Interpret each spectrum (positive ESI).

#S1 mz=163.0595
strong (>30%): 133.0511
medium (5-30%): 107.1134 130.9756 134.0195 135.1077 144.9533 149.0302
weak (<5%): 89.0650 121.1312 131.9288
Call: Best ion formula, uncertain: C6H11O5+. This scan alone may not settle the call. Retention time: 10.7 min.
Peak formulas, by exact mass: m/z 133.0511 C5H9O4+ (CH2O lost)

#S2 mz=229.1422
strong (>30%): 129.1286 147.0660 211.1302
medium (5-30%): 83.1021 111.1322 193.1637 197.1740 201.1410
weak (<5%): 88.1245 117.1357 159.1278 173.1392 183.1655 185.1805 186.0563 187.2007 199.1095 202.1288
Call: Best ion formula, uncertain: C12H21O4+. This scan alone may not settle the call. Retention time: 10.7 min.

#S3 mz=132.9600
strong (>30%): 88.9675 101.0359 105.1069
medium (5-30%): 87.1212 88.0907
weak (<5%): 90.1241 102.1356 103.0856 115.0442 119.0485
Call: Likely inorganic or metal-containing ion. This scan alone may not settle the call. Retention time: 10.7 min.

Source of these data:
Sample origin: Homo sapiens
Instrument: LTQ Orbitrap Velos (Thermo Scientific)
Run details: material: maternal plasma
Project: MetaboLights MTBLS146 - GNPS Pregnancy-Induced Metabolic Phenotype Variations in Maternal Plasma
Tags: Homo sapiens
Repository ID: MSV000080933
